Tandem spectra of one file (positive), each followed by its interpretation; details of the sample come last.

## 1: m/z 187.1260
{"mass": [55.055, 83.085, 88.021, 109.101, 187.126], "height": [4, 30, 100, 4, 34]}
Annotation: Likely 3-cyclohexyl-1,1-dimethylthiourea, CN(C)C(=S)NC1CCCCC1 (C9H18N2S, [M+H]+). Estimated probability 0.74. It comes off at 44.5 min.
Peaks: 187.126 = C9H19N2S+ precursor | 109.101 = C8H13+ (CH6N2S lost) | 88.021 = C3H6NS+ (C6H13N lost) | 83.085 = C6H11+ (*C1CCCCC1) | 55.055 = C4H7+ (C5H12N2S lost)
Candidates for C9H18N2S [M+H]+, with the chance of each: 3-cyclohexyl-1,1-dimethylthiourea, CN(C)C(=S)NC1CCCCC1: 0.74 | something else: 0.26

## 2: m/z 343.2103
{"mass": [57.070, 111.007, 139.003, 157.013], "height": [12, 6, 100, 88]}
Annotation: Tentatively tributyl (Z)-prop-1-ene-1,2,3-tricarboxylate, CCCCOC(=O)C=C(CC(=O)OCCCC)C(=O)OCCCC or a related isomer (C18H30O6, [M+H]+). Likely class: Carboxylic acids and derivatives. Estimated probability 0.53. It comes off at 44.5 min.
Peaks: 157.013 = C6H5O5+ (C12H26O lost) | 111.007 = C5H3O3+ | 57.070 = C4H9+

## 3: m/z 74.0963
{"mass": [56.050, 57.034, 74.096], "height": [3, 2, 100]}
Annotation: Composition C4H12N+; not identified further. It comes off at 44.7 min.

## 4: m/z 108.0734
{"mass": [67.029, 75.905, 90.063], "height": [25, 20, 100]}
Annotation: Best ion formula, uncertain: C4H11O3+. The selected precursor is its M+1 isotope peak. It comes off at 44.8 min.

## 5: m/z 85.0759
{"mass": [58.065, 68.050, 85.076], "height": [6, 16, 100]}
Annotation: Ion C4H9N2+, likely [M+H]+ of C4H8N2; structure open. Estimated probability 0.70. It comes off at 44.8 min.
Peaks: 85.076 = C4H9N2+ precursor | 68.050 = C4H6N+ (NH3 lost) | 58.065 = C3H8N+ (HCN lost)
Candidates for C4H8N2 [M+H]+, with the chance of each: 4-aminobutanenitrile, N#CCCCN: 0.12 | 3,4-dihydro-2H-pyrrol-5-amine, NC1=NCCC1: 0.04 | something else: 0.84

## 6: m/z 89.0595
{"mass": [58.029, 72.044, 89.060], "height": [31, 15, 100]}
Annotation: Best ion formula, uncertain: C4H9O2+. Another ion of the same compound would help confirm this. It comes off at 44.8 min.

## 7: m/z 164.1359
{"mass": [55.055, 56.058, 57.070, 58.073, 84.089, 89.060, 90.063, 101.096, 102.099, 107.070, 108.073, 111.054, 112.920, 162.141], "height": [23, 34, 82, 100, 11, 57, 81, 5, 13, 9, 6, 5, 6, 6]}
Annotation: Unassigned. It comes off at 44.8 min.

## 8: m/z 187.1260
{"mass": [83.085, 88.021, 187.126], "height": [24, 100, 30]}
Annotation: Likely 3-cyclohexyl-1,1-dimethylthiourea, CN(C)C(=S)NC1CCCCC1 (C9H18N2S, [M+H]+). Estimated probability 0.75. It comes off at 44.8 min.
Peaks: 187.126 = C9H19N2S+ precursor | 88.021 = C3H6NS+ (C6H13N lost) | 83.085 = C6H11+ (*C1CCCCC1)
Candidates for C9H18N2S [M+H]+, with the chance of each: 3-cyclohexyl-1,1-dimethylthiourea, CN(C)C(=S)NC1CCCCC1: 0.75 | something else: 0.25

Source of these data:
Sample origin: Mus musculus
Acquired on: Thermo Exactive Plus Orbitrap
Treatment: cystine starvation plus LPS
Time: 9 h
Genotype: wild type
Method: HILIC, positive mode
Material: bone marrow-derived macrophages
Run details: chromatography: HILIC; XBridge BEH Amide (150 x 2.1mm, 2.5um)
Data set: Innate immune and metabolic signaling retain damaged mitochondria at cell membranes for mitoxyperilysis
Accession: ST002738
